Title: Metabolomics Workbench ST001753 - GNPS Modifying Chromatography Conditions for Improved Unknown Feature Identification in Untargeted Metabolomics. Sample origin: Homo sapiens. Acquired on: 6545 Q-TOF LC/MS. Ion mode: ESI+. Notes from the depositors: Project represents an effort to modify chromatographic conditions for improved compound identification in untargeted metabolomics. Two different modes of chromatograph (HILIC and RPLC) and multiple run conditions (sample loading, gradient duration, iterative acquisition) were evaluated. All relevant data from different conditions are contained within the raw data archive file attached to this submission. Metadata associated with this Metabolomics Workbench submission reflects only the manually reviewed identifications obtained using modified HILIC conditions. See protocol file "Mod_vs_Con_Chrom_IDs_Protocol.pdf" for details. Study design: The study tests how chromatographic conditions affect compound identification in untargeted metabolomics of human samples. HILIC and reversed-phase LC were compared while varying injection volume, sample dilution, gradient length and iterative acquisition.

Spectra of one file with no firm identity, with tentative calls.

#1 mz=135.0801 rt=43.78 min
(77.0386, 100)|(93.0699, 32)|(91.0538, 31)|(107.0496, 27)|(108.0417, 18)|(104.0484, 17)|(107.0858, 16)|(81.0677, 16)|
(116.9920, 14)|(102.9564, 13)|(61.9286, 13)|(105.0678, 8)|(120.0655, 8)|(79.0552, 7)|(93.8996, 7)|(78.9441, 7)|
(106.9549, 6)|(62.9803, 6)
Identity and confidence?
C9H11O+; most likely C9H10O as [M+H]+. No structure assigned.
Candidates for C9H10O [M+H]+, with the chance of each: 4-Methylacetophenone, CC(=O)c1ccc(C)cc1: 29%; 2'-methylacetophenone, CC(=O)c1ccccc1C: 15%; 4-Ethylbenzaldehyde, CCc1ccc(C=O)cc1: 12%; isochromane, c1ccc2c(c1)CCOC2: 4%; 3'-Methylacetophenone, CC(=O)c1cccc(C)c1: 3%; something else: 37%
Peaks: m/z 107.0858 C8H11+ loss of CO; m/z 107.0496 C7H7O+ loss of C2H4; m/z 93.0699 C7H9+ loss of C2H2O; m/z 91.0538 C7H7+ loss of C2H4O; m/z 79.0552 C6H7+ loss of C3H4O; m/z 77.0386 C6H5+ loss of C3H6O

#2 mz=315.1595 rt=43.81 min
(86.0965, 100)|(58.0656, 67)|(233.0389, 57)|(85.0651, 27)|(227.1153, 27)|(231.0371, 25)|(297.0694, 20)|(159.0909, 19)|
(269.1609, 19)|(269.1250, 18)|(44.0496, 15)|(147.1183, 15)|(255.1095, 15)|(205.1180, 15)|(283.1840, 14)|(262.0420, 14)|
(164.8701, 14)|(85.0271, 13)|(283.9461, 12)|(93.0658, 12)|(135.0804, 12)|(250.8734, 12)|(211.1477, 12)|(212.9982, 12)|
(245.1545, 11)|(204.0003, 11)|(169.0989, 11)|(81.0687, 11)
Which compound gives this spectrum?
Fragments with one fitting formula: 86.0965 C5H12N+, 58.0656 C3H8N+, 44.0496 C2H6N+. Commonly read as 86.0965 (leucine or isoleucine immonium), though other structures fit. No confident formula. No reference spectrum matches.

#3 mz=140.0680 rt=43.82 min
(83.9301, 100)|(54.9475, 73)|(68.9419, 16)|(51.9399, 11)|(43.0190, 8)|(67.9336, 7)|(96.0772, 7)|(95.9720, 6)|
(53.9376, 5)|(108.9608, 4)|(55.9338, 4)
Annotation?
Reads as inorganic or metal-containing ion.

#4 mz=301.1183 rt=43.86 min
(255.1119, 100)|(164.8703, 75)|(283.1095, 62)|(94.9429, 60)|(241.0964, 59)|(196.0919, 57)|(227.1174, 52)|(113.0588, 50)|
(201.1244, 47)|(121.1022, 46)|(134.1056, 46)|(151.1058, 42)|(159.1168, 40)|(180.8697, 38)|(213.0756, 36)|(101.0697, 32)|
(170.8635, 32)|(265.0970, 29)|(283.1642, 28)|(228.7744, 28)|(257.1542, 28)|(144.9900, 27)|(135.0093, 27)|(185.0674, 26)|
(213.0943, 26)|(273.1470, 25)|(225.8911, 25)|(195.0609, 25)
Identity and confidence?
C16H17N2O4+; most likely C16H16N2O4 as [M+H]+. No structure assigned. Some main peaks are unassigned, so the spectrum may be mixed.

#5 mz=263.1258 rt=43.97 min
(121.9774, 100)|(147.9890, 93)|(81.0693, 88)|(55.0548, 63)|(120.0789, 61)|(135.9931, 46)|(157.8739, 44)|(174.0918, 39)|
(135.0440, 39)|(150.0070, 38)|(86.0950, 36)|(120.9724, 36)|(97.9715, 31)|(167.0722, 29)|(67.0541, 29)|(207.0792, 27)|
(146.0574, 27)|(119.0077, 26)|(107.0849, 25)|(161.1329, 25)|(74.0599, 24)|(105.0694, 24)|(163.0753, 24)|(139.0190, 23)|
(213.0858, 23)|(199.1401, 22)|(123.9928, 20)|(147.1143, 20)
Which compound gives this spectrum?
Fragments with one fitting formula: 161.1329 C12H17+, 107.0849 C8H11+, 105.0694 C8H9+, 81.0693 C6H9+, 74.0599 C3H8NO+, 67.0541 C5H7+, 55.0548 C4H7+. No confident formula. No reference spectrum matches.

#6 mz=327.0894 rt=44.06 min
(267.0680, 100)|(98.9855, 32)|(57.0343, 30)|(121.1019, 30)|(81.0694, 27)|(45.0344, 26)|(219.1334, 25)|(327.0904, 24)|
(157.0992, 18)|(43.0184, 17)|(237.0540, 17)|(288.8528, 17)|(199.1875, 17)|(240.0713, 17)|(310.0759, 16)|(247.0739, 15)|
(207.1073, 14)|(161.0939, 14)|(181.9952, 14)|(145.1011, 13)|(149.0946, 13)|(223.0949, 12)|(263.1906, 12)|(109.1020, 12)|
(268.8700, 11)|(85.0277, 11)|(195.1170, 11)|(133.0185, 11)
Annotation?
Neutral losses: C2H4O2 to 267.0680. Fragments with one fitting formula: 145.1011 C11H13+, 121.1019 C9H13+, 109.1020 C8H13+, 81.0694 C6H9+, 57.0343 C3H5O+, 45.0344 C2H5O+, 43.0184 C2H3O+. No confident formula. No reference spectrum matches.

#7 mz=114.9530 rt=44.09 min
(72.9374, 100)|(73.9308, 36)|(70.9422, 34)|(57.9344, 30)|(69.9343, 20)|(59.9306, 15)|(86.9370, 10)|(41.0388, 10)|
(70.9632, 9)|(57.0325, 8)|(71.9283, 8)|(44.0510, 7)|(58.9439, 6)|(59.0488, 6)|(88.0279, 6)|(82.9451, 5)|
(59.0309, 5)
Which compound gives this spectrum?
Reads as inorganic or metal-containing ion.

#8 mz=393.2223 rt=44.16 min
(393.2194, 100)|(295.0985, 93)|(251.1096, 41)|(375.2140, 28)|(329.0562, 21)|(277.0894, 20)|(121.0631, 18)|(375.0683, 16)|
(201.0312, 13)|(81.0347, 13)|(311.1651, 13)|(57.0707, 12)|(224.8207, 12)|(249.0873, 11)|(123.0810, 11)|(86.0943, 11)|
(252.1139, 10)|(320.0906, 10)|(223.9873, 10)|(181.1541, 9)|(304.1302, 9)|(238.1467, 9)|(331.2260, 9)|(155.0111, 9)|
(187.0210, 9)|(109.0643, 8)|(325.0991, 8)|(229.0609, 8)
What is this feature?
Fragments with one fitting formula: 123.0810 C8H11O+, 57.0707 C4H9+. No confident formula. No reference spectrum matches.
